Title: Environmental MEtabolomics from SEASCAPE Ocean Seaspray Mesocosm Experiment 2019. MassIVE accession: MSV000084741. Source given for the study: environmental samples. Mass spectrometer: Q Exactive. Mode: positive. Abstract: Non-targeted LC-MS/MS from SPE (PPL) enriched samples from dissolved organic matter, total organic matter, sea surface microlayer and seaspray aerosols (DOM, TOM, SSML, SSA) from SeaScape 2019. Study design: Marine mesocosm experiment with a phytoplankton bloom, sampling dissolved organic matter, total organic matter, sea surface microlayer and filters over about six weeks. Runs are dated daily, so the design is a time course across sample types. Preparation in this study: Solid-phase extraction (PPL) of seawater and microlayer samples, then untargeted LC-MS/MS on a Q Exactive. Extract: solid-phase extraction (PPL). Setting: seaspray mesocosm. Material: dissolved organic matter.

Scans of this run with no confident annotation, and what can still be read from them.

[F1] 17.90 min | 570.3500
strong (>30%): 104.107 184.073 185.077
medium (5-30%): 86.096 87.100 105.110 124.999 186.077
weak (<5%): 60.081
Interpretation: Low-mass fragments fit 104.107 C5H14NO+, 86.096 C5H12N+. Commonly read as 104.107 (choline), though other structures fit.

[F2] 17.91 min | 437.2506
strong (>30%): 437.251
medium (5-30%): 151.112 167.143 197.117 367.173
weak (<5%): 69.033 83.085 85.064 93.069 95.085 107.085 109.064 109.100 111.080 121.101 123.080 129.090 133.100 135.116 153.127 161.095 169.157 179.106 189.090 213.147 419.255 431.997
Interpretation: Low-mass fragments fit 167.143 C11H19O+, 153.127 C10H17O+, 151.112 C10H15O+, 135.116 C10H15+, 123.080 C8H11O+, 121.101 C9H13+, 111.080 C7H11O+, 93.069 C7H9+, 85.064 C5H9O+, 83.085 C6H11+, 69.033 C4H5O+.

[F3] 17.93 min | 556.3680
strong (>30%): 73.064 [C4H9O+] 145.086 [C7H13O3+]
medium (5-30%): 87.044 [C4H7O2+]
weak (<5%): 74.068 85.065 146.089
Interpretation: Likely formula C26H50O11 ([M+NH4]+, ion C26H54NO11+). Estimated probability 0.74.
